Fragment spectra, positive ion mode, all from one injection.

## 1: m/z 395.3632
m/z 121.1007, intensità 3
m/z 124.1129, intensità 3
m/z 138.1277, intensità 4 C9H16N+
m/z 163.1481, intensità 7 C12H19+
m/z 197.2017, intensità 100 C12H25N2+
m/z 198.1512, intensità 3
m/z 198.1861, intensità 29 C12H24NO+
m/z 199.1694, intensità 20 C12H23O2+
m/z 200.1680, intensità 3
m/z 377.3521, intensità 37 C24H45N2O+ (loss of H2O)
m/z 378.3564, intensità 6
m/z 395.3625, intensità 33 precursor
Assignment: Best ion formula, uncertain: C24H47N2O2+. This scan alone may not settle the call. Observed at 5.6 min.

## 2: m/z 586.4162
m/z 121.1037, intensità 4
m/z 123.0849, intensità 4
m/z 125.0965, intensità 11 C8H13O+
m/z 133.0859, intensità 4
m/z 153.0873, intensità 4
m/z 165.0905, intensità 4 C10H13O2+
m/z 171.1034, intensità 10
m/z 177.1165, intensità 4
m/z 189.1141, intensità 10 C12H15NO+•
m/z 199.1695, intensità 100 C12H23O2+ (*CCOC(=O)CCCCCCCCC)
m/z 200.1730, intensità 18
m/z 201.1756, intensità 4
m/z 213.1125, intensità 5 C11H17O4+
m/z 227.1283, intensità 18 C12H19O4+
m/z 259.1732, intensità 4
m/z 381.2310, intensità 4
m/z 397.2226, intensità 7
m/z 399.2317, intensità 5
m/z 401.2277, intensità 6
m/z 415.2355, intensità 5
m/z 553.3535, intensità 4
m/z 583.3610, intensità 4
Assignment: [M+NH4]+ of C28H56O11, probably CCCCCCCCCC(=O)OCCOCCOCCOCCOCCOCCOCCOCCOCCO. Observed at 5.6 min.
Candidates for C28H56O11 [M+NH4]+, with the chance of each: CCCCCCCCCC(=O)OCCOCCOCCOCCOCCOCCOCCOCCOCCO 0.71 | none of these 0.29

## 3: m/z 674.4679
m/z 157.0912, intensità 5
m/z 167.1108, intensità 5
m/z 177.1160, intensità 9
m/z 187.1116, intensità 5 C13H15O+
m/z 189.0923, intensità 9 C12H13O2+
m/z 189.1206, intensità 7
m/z 193.1207, intensità 8
m/z 199.1699, intensità 100 C12H23O2+
m/z 200.1758, intensità 18
m/z 201.1755, intensità 6
m/z 227.1024, intensità 6
m/z 227.1287, intensità 5 C12H19O4+
m/z 239.1398, intensità 6
m/z 255.1367, intensità 7 C17H19O2+
m/z 293.1859, intensità 5
m/z 381.2260, intensità 6
m/z 398.2245, intensità 6
m/z 503.3146, intensità 6
m/z 537.3522, intensità 5
m/z 657.3686, intensità 5
m/z 671.3950, intensità 6
m/z 672.4291, intensità 5
Assignment: Best ion formula, uncertain: C32H68NO13+. Observed at 5.6 min.
Candidates for C32H64O13 [M+NH4]+, with the chance of each: CCCCCCCCCC(=O)OCCOCCOCCOCCOCCOCCOCCOCCOCCOCCOCCO 0.14 | none of these 0.86

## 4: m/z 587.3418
m/z 97.1017, intensità 17 C7H13+
m/z 107.0854, intensità 12 C8H11+
m/z 109.1019, intensità 30 C8H13+
m/z 125.0958, intensità 51 C8H13O+
m/z 137.0974, intensità 11
m/z 153.0899, intensità 12
m/z 171.1045, intensità 26
m/z 189.1119, intensità 68 C9H17O4+
m/z 190.1167, intensità 13
m/z 199.1696, intensità 18 C12H23O2+
m/z 227.1286, intensità 100 C12H19O4+
m/z 228.1338, intensità 17
m/z 245.1377, intensità 20 C12H21O5+
m/z 275.2072, intensità 13
m/z 381.2279, intensità 14 C21H33O6+
m/z 397.2199, intensità 24 C21H33O7+
m/z 399.2387, intensità 39 C21H35O7+
m/z 401.2292, intensità 25
m/z 487.2934, intensità 13 C25H43O9+
m/z 569.3307, intensità 14 C30H49O10+ (loss of H2O)
m/z 585.3276, intensità 23
m/z 585.3740, intensità 21
Assignment: Best ion formula, uncertain: C30H51O11+. Observed at 5.6 min.

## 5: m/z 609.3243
m/z 125.0956, intensità 9 C8H13O+
m/z 131.0887, intensità 6
m/z 141.0882, intensità 8 C6H14NaO2+
m/z 151.0364, intensità 8 C6H8NaO3+
m/z 189.0864, intensità 5
m/z 189.1158, intensità 10
m/z 195.0997, intensità 6 C9H16NaO3+
m/z 199.1722, intensità 6
m/z 211.0958, intensità 16 C11H15O4+
m/z 221.1162, intensità 9
m/z 227.1273, intensità 6 C12H19O4+
m/z 228.1340, intensità 8
m/z 249.1076, intensità 6
m/z 408.2288, intensità 5
m/z 415.2302, intensità 9
m/z 421.2181, intensità 37 C21H34NaO7+
m/z 422.2261, intensità 15 C21H35NaO7+•
m/z 427.3598, intensità 6
m/z 437.2124, intensità 22 C21H34NaO8+
m/z 561.3428, intensità 6
m/z 607.3383, intensità 12
m/z 609.3239, intensità 100 precursor
Assignment: Best ion formula, uncertain: C30H50NaO11+. Observed at 5.6 min.

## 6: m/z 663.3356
m/z 107.0854, intensità 7 C8H11+
m/z 109.0621, intensità 5 C5H10NaO+
m/z 135.0806, intensità 5 C9H11O+
m/z 147.1010, intensità 5 C7H15O3+
m/z 175.1112, intensità 4 C12H15O+
m/z 177.0931, intensità 7
m/z 189.1119, intensità 4 C9H17O4+
m/z 211.0914, intensità 4
m/z 225.1230, intensità 5
m/z 227.1292, intensità 11 C12H19O4+
m/z 247.1345, intensità 4 C15H19O3+
m/z 249.1111, intensità 47
m/z 250.1127, intensità 6
m/z 345.1599, intensità 5
m/z 433.2499, intensità 4
m/z 437.2108, intensità 20
m/z 438.2229, intensità 7
m/z 475.2279, intensità 29 C24H36NaO8+
m/z 476.2321, intensità 13
m/z 660.3807, intensità 5
m/z 661.3909, intensità 8
m/z 663.3344, intensità 100 precursor
Assignment: Likely formula C33H52O12 ([M+Na]+, ion C33H52NaO12+). Another ion of the same compound would help confirm this. Observed at 5.5 min.

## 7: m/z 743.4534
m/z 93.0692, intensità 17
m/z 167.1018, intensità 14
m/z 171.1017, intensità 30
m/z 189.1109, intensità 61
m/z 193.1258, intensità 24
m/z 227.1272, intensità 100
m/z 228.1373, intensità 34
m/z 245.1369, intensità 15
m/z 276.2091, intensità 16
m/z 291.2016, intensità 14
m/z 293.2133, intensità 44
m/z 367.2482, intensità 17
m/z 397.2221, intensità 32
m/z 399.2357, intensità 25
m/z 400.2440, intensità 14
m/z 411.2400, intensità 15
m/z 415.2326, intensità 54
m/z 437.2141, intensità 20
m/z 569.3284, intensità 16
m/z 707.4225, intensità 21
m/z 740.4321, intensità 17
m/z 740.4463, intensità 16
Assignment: Low-mass fragments fit 93.0692 C7H9+. Observed at 5.8 min.

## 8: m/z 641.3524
m/z 113.0609, intensità 13
m/z 119.0881, intensità 11
m/z 125.0953, intensità 26 C8H13O+
m/z 135.1171, intensità 21 C10H15+
m/z 163.1131, intensità 20
m/z 171.1012, intensità 28 C9H15O3+
m/z 189.1129, intensità 22 C9H17O4+
m/z 209.1156, intensità 24
m/z 211.1327, intensità 9 C12H19O3+
m/z 227.1280, intensità 100 C12H19O4+
m/z 228.1311, intensità 28
m/z 229.1250, intensità 15
m/z 397.2226, intensità 33 C21H33O7+
m/z 398.2254, intensità 21
m/z 415.2332, intensità 25 C21H35O8+
m/z 435.2404, intensità 10 C24H35O7+
m/z 453.2480, intensità 27 C24H37O8+
m/z 454.2450, intensità 12
m/z 455.2355, intensità 9
m/z 623.3356, intensità 12
m/z 639.3347, intensità 26
m/z 641.3494, intensità 11 precursor
Assignment: Likely formula C33H52O12 ([M+H]+, ion C33H53O12+). This scan alone may not settle the call. Observed at 5.6 min.

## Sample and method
Source: Homo sapiens
Instrument: maXis
Time: lab visit
Treatment: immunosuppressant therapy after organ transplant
Material: face skin swab
Method: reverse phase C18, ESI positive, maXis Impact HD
Clinical group: transplant recipients, chronic illness
Side: Right
Extract: methanol 100%
Dataset: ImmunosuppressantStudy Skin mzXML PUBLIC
